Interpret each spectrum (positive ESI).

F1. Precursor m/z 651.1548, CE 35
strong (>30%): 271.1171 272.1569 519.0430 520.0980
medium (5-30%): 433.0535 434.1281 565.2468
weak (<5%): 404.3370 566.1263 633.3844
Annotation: Ion formula C29H31O17+; adduct and structure open. This scan alone may not settle the call. Observed at 68.3 min.
Peak formulas, by exact mass: 271.1171 C13H19O6+ | 272.1569 C21H20+• | 519.0430 C22H15O15+ | 520.0980 C27H20O11+•

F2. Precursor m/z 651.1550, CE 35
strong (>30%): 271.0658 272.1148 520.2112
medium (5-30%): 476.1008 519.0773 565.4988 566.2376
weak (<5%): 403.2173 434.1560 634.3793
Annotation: Ion formula C29H31O17+; adduct and structure open. This scan alone may not settle the call. Some main peaks are unassigned, so the spectrum may be mixed. Observed at 68.4 min.

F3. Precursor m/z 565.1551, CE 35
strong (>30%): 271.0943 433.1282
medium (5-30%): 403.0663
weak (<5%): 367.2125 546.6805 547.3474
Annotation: Ion formula probably C26H29O14+. Observed at 68.4 min.

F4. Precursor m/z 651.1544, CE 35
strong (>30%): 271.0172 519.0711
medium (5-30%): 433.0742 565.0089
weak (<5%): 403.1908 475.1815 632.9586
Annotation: Ion formula C29H31O17+; adduct and structure open. This scan alone may not settle the call. Some main peaks are unassigned, so the spectrum may be mixed. Observed at 68.5 min.

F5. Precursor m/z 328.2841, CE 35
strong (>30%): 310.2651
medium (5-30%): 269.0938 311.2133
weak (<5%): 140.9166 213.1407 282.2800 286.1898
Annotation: Ion formula probably C19H38NO3+. Some main peaks are unassigned, so the spectrum may be mixed. Observed at 68.5 min.

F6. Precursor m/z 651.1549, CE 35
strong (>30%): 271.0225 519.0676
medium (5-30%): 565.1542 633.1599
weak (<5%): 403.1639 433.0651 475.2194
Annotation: Ion formula C29H31O17+; adduct and structure open. This scan alone may not settle the call. Observed at 68.5 min.
Peak formulas, by exact mass: 565.1542 C26H29O14+

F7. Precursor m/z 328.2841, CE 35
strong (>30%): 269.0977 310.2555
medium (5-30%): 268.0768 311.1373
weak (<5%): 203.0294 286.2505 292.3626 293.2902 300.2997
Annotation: Ion formula probably C19H38NO3+. This scan alone may not settle the call. Some main peaks are unassigned, so the spectrum may be mixed. Observed at 68.5 min.

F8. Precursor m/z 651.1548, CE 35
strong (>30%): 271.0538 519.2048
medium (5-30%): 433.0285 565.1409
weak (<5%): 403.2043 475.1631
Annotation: Ion formula C29H31O17+; adduct and structure open. This scan alone may not settle the call. Observed at 68.9 min.

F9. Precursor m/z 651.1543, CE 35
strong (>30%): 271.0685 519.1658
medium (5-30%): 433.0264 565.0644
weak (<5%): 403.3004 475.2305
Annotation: Ion formula C29H31O17+; adduct and structure open. This scan alone may not settle the call. Observed at 69.0 min.

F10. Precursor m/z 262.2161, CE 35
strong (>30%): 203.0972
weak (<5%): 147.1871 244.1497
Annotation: Ion formula probably C17H28NO+. Another ion of the same compound would help confirm this. Some main peaks are unassigned, so the spectrum may be mixed. Observed at 69.3 min.

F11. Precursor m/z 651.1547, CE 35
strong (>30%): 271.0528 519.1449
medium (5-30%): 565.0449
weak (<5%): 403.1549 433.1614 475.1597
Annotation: Ion formula C29H31O17+; adduct and structure open. This scan alone may not settle the call. Observed at 69.3 min.

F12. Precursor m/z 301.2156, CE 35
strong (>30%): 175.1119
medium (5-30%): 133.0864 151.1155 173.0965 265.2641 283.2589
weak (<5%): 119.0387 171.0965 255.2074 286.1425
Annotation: Ion formula probably C20H29O2+. Observed at 69.4 min.
Peak formulas, by exact mass: 173.0965 C12H13O+ | 175.1119 C12H15O+

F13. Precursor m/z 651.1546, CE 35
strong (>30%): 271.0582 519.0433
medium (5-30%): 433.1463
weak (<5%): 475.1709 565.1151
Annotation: Ion formula C29H31O17+; adduct and structure open. This scan alone may not settle the call. Observed at 69.4 min.

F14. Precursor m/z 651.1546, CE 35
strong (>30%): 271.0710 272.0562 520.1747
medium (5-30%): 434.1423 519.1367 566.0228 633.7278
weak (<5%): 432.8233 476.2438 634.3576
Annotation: Ion formula C29H31O17+; adduct and structure open. This scan alone may not settle the call. Some main peaks are unassigned, so the spectrum may be mixed. Observed at 69.4 min.

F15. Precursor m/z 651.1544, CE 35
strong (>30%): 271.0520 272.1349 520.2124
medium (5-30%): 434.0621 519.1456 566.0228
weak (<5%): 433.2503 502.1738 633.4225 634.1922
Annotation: Ion formula C29H31O17+; adduct and structure open. This scan alone may not settle the call. Some main peaks are unassigned, so the spectrum may be mixed. Observed at 69.5 min.

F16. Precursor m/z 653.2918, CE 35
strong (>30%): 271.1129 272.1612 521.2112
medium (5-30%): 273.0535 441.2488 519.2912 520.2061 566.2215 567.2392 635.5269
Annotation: Candidate ion formulas, none certain: C31H45N2O13+ (score 0.30, explains 66%). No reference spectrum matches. Observed at 69.6 min.

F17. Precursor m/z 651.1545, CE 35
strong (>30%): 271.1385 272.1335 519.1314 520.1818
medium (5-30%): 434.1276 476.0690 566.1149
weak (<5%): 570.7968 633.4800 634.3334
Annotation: Ion formula C29H31O17+; adduct and structure open. This scan alone may not settle the call. Some main peaks are unassigned, so the spectrum may be mixed. Observed at 69.6 min.

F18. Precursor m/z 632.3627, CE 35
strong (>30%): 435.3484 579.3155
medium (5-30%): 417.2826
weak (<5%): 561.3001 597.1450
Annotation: No formula scored well. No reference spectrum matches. Observed at 69.7 min.

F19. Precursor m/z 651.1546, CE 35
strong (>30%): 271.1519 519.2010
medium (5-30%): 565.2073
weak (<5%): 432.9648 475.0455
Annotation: Ion formula C29H31O17+; adduct and structure open. This scan alone may not settle the call. Observed at 69.8 min.

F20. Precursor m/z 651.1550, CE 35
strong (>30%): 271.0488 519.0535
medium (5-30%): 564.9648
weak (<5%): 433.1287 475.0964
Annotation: Ion formula C29H31O17+; adduct and structure open. This scan alone may not settle the call. Some main peaks are unassigned, so the spectrum may be mixed. Observed at 69.8 min.

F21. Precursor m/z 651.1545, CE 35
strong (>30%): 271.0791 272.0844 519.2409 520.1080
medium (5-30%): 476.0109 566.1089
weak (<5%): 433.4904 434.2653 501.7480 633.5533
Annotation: Ion formula C29H31O17+; adduct and structure open. This scan alone may not settle the call. Observed at 70.0 min.
Peak formulas, by exact mass: 272.0844 C19H12O2+• | 520.1080 C20H24O16+•

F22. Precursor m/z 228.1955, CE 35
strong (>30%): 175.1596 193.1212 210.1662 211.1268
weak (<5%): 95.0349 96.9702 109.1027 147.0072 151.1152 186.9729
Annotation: Ion formula probably C13H26NO2+. This scan alone may not settle the call. Some main peaks are unassigned, so the spectrum may be mixed. Observed at 70.0 min.

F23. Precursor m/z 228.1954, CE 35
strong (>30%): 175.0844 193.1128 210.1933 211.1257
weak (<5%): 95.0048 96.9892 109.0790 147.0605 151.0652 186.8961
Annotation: Ion formula probably C13H26NO2+. Some main peaks are unassigned, so the spectrum may be mixed. Observed at 70.0 min.

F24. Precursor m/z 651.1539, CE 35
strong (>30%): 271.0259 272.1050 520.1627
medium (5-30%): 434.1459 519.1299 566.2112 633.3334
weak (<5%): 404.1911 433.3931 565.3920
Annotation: Ion formula C29H31O17+; adduct and structure open. This scan alone may not settle the call. Observed at 70.0 min.

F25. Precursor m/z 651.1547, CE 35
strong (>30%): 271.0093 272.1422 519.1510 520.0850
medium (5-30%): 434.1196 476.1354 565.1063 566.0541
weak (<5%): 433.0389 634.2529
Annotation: Ion formula C29H31O17+; adduct and structure open. This scan alone may not settle the call. Observed at 70.1 min.
Peak formulas, by exact mass: 271.0093 C10H7O9+ | 433.0389 C19H13O12+ | 519.1510 C25H27O12+ | 520.0850 C23H20O14+•

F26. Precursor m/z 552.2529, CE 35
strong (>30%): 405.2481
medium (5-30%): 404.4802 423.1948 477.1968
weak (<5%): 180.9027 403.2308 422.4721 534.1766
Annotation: Candidate ion formulas, none certain: C30H38N3O5S+ (score 0.12, explains 68%). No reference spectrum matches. The spectrum may be mixed. Observed at 70.1 min.

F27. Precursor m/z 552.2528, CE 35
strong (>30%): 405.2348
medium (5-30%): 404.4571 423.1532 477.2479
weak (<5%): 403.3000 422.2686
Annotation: Candidate ion formulas, none certain: C30H38N3O5S+ (score 0.14, explains 78%). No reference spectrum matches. Observed at 70.1 min.

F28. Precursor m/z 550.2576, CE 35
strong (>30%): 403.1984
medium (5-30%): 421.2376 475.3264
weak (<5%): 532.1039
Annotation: Candidate ion formulas, none certain: C28H41NO8P+ (score 0.13, explains 78%). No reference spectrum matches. Observed at 70.1 min.

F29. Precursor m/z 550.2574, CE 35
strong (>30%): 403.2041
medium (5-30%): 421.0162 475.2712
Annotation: Candidate ion formulas, none certain: C27H40N3O7S+ (score 0.12, explains 78%). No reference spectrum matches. Observed at 70.2 min.

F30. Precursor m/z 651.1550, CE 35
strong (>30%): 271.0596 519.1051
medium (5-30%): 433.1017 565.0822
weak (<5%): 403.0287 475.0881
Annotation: C29H31O17+; most likely C29H30O17 as [M+H]+. No structure assigned. Observed at 70.3 min.
Peak formulas, by exact mass: 271.0596 C15H11O5+ | 565.0822 C24H21O16+

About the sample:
Listed for the study as a whole: Petroselinum crispum, blank sample
Acquired on: LTQ-FT (Thermo Fisher Scientific)
Run details: cultivar: Paramount; tissue: shoot; organism: Petroselinum crispum; treatment: greenhouse grown, 34S labeled
Study: LC-MS analysis of parsley
